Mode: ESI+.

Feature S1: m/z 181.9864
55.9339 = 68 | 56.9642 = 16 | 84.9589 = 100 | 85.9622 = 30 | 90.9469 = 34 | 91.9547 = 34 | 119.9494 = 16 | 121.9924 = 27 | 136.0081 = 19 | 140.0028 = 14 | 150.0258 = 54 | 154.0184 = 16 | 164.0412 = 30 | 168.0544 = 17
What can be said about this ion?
Not annotated. Eluted at 462 s.

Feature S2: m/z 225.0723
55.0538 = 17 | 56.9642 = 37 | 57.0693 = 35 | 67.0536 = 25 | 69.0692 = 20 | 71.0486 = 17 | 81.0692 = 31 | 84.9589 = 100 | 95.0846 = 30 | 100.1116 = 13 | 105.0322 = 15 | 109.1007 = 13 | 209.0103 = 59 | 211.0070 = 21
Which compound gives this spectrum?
Tentative composition C9H14NaO5+. This ion alone may not settle the call. Eluted at 462 s.

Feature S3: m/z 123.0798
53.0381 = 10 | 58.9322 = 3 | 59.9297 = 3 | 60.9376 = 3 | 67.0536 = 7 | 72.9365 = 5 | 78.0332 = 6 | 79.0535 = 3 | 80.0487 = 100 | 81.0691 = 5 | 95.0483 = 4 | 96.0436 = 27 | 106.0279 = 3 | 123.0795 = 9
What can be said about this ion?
Tentative composition C8H11O+. This ion alone may not settle the call. Some main peaks are unassigned, so the spectrum may be mixed. Eluted at 462 s.

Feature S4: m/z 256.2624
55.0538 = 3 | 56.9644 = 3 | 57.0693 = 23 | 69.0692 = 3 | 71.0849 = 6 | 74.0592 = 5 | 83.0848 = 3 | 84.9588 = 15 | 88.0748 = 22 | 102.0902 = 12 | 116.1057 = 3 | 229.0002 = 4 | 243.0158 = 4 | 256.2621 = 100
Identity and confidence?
Likely Palmitamide, CCCCCCCCCCCCCCCC(N)=O or a close isomer (C16H33NO, [M+H]+). Class: Fatty Acyls. Eluted at 463 s.
Assigned peaks: 256.2621 precursor | 116.1057 C6H14NO+ | 102.0902 C5H12NO+ | 88.0748 C4H10NO+ | 83.0848 C6H11+ | 74.0592 C3H8NO+ | 71.0849 C5H11+ | 69.0692 C5H9+ | 57.0693 C4H9+ | 55.0538 C4H7+
Possible structures for C16H33NO [M+H]+ (probability): Palmitamide, CCCCCCCCCCCCCCCC(N)=O (44%) | other (56%)

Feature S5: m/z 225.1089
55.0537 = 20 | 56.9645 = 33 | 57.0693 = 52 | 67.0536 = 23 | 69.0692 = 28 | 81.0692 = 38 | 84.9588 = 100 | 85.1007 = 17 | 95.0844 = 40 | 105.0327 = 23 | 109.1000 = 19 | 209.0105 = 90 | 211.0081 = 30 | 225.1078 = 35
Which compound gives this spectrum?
Tentative composition C10H18NaO4+. Eluted at 464 s.

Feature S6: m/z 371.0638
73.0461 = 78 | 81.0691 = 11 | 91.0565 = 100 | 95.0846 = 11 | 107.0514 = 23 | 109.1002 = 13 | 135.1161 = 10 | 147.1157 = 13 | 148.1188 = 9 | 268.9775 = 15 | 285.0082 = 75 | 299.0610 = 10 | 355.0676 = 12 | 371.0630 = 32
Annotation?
Reads as siloxane background ion. Eluted at 464 s.

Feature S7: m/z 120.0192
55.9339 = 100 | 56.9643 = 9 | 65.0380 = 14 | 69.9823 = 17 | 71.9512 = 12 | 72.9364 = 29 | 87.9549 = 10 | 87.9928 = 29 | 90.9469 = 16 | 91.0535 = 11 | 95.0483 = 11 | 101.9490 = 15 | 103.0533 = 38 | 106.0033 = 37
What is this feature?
Losses from the precursor: CH4O to 87.9928. By mass alone: 65.0380 C5H5+. Eluted at 465 s.

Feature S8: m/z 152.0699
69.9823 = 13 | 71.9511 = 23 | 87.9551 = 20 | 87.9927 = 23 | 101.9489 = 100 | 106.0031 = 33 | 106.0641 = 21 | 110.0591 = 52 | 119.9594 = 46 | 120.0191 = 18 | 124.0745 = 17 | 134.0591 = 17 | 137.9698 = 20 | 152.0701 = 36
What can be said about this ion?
Composition C8H10NO2+; not identified further. Eluted at 465 s.

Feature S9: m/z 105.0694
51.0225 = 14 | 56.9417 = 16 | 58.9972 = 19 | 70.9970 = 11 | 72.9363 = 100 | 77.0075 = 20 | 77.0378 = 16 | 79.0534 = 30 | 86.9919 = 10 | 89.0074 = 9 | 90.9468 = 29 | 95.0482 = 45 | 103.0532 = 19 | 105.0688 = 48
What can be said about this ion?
Tentative composition C8H9+. Some main peaks are unassigned, so the spectrum may be mixed. Eluted at 466 s.

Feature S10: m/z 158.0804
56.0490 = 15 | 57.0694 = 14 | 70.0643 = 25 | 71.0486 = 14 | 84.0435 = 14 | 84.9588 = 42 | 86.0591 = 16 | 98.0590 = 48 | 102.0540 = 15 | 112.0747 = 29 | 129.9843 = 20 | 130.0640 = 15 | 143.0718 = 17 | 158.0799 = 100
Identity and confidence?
C7H12NO3+; most likely C7H11NO3 as [M+H]+. No structure assigned. Eluted at 466 s.
Assigned peaks: 158.0799 precursor | 112.0747 C6H10NO+ | 102.0540 C4H8NO2+ | 98.0590 C5H8NO+ | 86.0591 C4H8NO+ | 84.0435 C4H6NO+ | 71.0486 C4H7O+ | 70.0643 C4H8N+ | 57.0694 C4H9+ | 56.0490 C3H6N+

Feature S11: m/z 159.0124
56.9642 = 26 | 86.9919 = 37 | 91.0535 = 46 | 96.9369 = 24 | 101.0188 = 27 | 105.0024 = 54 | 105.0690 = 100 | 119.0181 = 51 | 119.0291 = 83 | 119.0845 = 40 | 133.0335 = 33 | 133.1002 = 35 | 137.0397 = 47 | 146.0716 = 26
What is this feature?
No annotation. Eluted at 466 s.

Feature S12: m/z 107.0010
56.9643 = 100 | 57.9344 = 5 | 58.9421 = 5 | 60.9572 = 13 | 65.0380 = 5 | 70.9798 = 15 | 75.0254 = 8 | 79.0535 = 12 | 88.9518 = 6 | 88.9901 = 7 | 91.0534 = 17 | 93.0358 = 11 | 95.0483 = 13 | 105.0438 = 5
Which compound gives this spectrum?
Losses from the precursor: 2 H2O to 70.9798. Eluted at 466 s.

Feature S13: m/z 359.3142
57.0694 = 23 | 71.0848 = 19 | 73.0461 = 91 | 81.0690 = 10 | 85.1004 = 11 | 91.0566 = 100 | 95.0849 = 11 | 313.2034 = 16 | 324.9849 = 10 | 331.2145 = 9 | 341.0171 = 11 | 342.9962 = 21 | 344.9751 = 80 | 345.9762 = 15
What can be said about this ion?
Composition C21H43O4+; not identified further. Some main peaks are unassigned, so the spectrum may be mixed. Eluted at 467 s.

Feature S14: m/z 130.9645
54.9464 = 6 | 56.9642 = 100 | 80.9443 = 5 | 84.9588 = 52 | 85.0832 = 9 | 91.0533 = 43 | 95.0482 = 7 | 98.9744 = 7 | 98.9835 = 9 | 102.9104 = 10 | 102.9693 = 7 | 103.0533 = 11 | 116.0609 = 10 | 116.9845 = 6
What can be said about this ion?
Likely calcium adduct ion: CaC2H3O4+. Eluted at 468 s.

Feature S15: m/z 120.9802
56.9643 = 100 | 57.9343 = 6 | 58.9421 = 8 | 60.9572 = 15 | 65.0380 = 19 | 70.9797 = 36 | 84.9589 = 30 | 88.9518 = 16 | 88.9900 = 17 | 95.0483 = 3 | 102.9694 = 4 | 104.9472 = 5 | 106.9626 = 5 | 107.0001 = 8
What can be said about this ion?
Reads as inorganic or metal-containing ion. Eluted at 469 s.

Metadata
Mass spectrometer: Orbitrap Fusion Lumos
Method: C18 HSS T3, positive mode
Run type: blank
Study: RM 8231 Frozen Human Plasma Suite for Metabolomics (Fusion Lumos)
